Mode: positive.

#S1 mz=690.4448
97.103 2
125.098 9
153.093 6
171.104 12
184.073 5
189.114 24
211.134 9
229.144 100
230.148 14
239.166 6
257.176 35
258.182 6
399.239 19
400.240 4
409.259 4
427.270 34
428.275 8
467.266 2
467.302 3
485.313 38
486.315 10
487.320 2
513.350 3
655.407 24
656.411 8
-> Neutral losses: H2O + NH3 to 655.407. Formula candidates: C35H64NO12+ 0.12. tR 7.0 min.

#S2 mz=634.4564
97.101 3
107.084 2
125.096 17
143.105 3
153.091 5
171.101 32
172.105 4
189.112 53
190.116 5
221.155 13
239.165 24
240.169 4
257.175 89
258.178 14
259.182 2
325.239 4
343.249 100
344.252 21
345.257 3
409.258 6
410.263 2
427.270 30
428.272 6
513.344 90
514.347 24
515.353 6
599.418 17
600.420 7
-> Ion formula probably C33H64NO10+. Estimated probability 0.69. tR 7.3 min.
Assigned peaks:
125.096 = C8H13O+
153.091 = C9H13O2+
171.101 = C9H15O3+
189.112 = C9H17O4+
221.155 = C14H21O2+
239.165 = C14H23O3+
257.175 = C14H25O4+
599.418 = C33H59O9+ (H2O + NH3 lost)

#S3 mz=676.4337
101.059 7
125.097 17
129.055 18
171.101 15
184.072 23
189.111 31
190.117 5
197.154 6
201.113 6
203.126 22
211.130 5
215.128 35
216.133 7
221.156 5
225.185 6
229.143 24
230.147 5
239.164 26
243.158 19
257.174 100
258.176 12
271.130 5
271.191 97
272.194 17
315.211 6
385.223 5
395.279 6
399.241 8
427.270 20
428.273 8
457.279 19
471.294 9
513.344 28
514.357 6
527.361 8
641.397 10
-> Neutral losses: H2O + NH3 to 641.397. Small ions: 125.097 C8H13O+. tR 7.3 min.

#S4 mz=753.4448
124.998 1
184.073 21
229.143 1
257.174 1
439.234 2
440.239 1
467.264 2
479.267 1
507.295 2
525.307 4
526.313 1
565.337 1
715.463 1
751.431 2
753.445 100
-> Formula candidates: C40H65O13+ 0.18. tR 7.2 min.

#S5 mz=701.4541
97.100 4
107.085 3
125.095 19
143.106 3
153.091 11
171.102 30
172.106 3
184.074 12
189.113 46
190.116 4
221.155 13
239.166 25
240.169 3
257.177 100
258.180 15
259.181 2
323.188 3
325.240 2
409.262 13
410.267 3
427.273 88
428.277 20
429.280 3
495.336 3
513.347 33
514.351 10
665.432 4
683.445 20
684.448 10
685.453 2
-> Formula candidates: C43H61N2O6+ 0.15. tR 7.4 min.

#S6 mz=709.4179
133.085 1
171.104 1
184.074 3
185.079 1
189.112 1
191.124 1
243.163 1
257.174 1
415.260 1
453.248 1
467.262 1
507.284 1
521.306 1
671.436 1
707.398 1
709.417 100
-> No annotation. tR 7.2 min.

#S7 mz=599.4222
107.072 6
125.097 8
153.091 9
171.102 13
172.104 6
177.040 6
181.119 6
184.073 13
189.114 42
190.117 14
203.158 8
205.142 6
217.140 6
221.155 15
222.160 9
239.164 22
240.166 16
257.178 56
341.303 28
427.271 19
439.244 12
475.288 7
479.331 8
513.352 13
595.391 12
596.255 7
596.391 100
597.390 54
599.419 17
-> Ion formula probably C33H59O9+. Another ion of the same compound would help confirm this. tR 7.3 min.

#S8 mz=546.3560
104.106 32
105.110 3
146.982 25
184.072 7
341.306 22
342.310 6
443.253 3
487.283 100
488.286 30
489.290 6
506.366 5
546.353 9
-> Tentatively the lipid LPC 18:0 (C26H54NO7P, [M+Na]+). Estimated probability 0.54. tR 7.2 min.
Assigned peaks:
104.106 = C5H14NO+
487.283 = C23H45NaO7P+ (C3H9N lost)
546.353 = C26H54NNaO7P+ (precursor)

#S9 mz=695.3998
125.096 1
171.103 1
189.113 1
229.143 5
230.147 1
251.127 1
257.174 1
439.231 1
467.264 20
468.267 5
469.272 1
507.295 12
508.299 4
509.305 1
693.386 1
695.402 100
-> Ion formula probably C35H60NaO12+. Estimated probability 0.66. tR 7.0 min.
Assigned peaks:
189.113 = C9H17O4+
229.143 = C12H21O4+
695.402 = C35H60NaO12+ (precursor)

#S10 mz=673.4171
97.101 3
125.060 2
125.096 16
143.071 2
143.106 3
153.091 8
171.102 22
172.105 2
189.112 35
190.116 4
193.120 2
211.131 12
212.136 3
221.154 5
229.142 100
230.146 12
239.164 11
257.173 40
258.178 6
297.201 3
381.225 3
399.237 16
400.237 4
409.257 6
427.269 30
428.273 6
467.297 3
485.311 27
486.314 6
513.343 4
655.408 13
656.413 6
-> Ion formula probably C35H61O12+. Estimated probability 0.67. tR 7.0 min.
Assigned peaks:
125.096 = C8H13O+
153.091 = C9H13O2+
171.102 = C9H15O3+
189.112 = C9H17O4+
211.131 = C12H19O3+
221.154 = C14H21O2+
229.142 = C12H21O4+
239.164 = C14H23O3+
257.173 = C14H25O4+
399.237 = C21H35O7+
409.257 = C23H37O6+
427.269 = C23H39O7+
485.311 = C26H45O8+
513.343 = C28H49O8+
655.408 = C35H59O11+ (H2O lost)

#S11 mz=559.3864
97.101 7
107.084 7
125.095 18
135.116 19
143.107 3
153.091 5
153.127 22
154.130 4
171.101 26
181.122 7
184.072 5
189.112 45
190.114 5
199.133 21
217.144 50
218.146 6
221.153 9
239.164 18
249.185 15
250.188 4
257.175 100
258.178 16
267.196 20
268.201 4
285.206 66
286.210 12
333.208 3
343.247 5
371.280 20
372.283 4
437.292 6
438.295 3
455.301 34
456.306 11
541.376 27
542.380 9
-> Ion formula probably C30H55O9+. Estimated probability 0.65. tR 7.1 min.
Assigned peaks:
97.101 = C7H13+
107.084 = C8H11+
125.095 = C8H13O+
135.116 = C10H15+
153.091 = C9H13O2+
153.127 = C10H17O+
171.101 = C9H15O3+
181.122 = C11H17O2+
189.112 = C9H17O4+
199.133 = C11H19O3+
217.144 = C11H21O4+
221.153 = C14H21O2+
239.164 = C14H23O3+
249.185 = C16H25O2+
257.175 = C14H25O4+
267.196 = C16H27O3+
285.206 = C16H29O4+
343.247 = C19H35O5+
371.280 = C21H39O5+
455.301 = C25H43O7+
541.376 = C30H53O8+ (H2O lost)

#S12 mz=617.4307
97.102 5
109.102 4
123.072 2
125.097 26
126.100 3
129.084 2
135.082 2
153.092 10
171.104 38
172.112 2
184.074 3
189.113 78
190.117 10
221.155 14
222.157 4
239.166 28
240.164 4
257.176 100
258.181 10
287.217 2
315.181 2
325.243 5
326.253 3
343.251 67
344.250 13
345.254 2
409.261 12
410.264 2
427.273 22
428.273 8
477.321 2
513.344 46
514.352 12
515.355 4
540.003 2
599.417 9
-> Likely formula C33H60O10 ([M+H]+, ion C33H61O10+). Estimated probability 0.80. tR 7.3 min.
Candidates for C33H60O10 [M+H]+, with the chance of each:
CC(C)(CO)COC(=O)CCCCCCCC(=O)OCC(C)(C)COC(=O)CCCCCCCC(=O)OCC(C)(C)CO (in silico) 10%
other 90%
Assigned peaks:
97.102 = C7H13+
125.097 = C8H13O+
153.092 = C9H13O2+
189.113 = C9H17O4+
221.155 = C14H21O2+
239.166 = C14H23O3+
257.176 = C14H25O4+
513.344 = C28H49O8+
599.417 = C33H59O9+ (H2O lost)

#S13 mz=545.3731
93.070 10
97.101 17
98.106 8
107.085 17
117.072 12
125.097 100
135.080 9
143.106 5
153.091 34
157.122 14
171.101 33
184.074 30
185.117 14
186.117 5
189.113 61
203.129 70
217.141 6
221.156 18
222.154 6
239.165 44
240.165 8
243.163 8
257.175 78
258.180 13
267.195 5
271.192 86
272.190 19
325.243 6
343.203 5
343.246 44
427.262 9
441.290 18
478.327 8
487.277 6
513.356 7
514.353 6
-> Small ions: 125.097 C8H13O+, 97.101 C7H13+. tR 7.4 min.

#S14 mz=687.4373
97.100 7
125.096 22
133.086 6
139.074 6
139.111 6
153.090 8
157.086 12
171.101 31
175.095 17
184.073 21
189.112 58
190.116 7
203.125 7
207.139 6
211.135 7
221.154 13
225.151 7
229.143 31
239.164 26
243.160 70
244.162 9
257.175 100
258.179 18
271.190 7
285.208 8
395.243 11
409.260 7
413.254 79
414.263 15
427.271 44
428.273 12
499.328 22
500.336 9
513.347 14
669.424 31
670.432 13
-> Neutral losses: H2O to 669.424. Formula candidates: C36H63O12+ 0.52; C42H59N2O6+ 0.14. If right, neutral C36H62O12, [M+H]+. Assuming C36H63O12+: assigned ions: 669.424 C36H61O11+, 499.328 C27H47O8+, 427.271 C23H39O7+, 413.254 C22H37O7+, 409.260 C23H37O6+, 395.243 C22H35O6+, 285.208 C16H29O4+, 271.190 C15H27O4+, 257.175 C14H25O4+, 243.160 C13H23O4+, 239.164 C14H23O3+, 229.143 C12H21O4+, 221.154 C14H21O2+, 207.139 C13H19O2+, 203.125 C10H19O4+, 189.112 C9H17O4+, 175.095 C8H15O4+, 171.101 C9H15O3+, 157.086 C8H13O3+, 153.090 C9H13O2+, 139.111 C9H15O+, 139.074 C8H11O2+, 133.086 C6H13O3+, 125.096 C8H13O+, 97.100 C7H13+. tR 7.2 min.

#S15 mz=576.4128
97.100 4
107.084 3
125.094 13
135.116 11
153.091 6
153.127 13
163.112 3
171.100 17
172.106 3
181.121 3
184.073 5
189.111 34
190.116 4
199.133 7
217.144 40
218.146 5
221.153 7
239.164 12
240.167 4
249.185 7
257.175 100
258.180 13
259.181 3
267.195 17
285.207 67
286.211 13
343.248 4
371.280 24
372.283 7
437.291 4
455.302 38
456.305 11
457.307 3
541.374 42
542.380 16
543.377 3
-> Ion formula probably C30H58NO9+. Estimated probability 0.69. tR 7.1 min.
Assigned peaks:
97.100 = C7H13+
125.094 = C8H13O+
135.116 = C10H15+
153.091 = C9H13O2+
153.127 = C10H17O+
171.100 = C9H15O3+
189.111 = C9H17O4+
199.133 = C11H19O3+
217.144 = C11H21O4+
221.153 = C14H21O2+
239.164 = C14H23O3+
249.185 = C16H25O2+
257.175 = C14H25O4+
267.195 = C16H27O3+
371.280 = C21H39O5+
541.374 = C30H53O8+ (H2O + NH3 lost)

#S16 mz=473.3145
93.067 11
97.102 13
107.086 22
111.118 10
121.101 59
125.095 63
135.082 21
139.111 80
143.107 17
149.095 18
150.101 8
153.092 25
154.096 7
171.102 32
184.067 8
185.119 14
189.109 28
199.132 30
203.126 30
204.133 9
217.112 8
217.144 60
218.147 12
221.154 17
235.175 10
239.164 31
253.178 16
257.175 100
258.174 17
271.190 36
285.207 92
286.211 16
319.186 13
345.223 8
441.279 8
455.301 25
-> Neutral losses: H2O to 455.301. Formula candidates: C25H45O8+ 0.81. If right, neutral C25H44O8, [M+H]+. Assuming C25H45O8+: main product ions: 455.301 C25H43O7+, 441.279 C24H41O7+, 345.223 C18H33O6+, 285.207 C16H29O4+, 271.190 C15H27O4+, 257.175 C14H25O4+, 253.178 C15H25O3+, 239.164 C14H23O3+, 221.154 C14H21O2+, 217.144 C11H21O4+, 203.126 C10H19O4+, 199.132 C11H19O3+, 171.102 C9H15O3+, 153.092 C9H13O2+, 149.095 C10H13O+, 143.107 C8H15O2+, 139.111 C9H15O+, 135.082 C9H11O+, 125.095 C8H13O+, 121.101 C9H13+, 111.118 C8H15+, 107.086 C8H11+, 97.102 C7H13+. tR 7.0 min.

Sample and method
Organism or sample type: Homo sapiens
Acquired on: maXis
This injection: material: plasma
Data set: S aureus infection biomarkers
Tags: GNPS, Metabolomics, plasma, human
MassIVE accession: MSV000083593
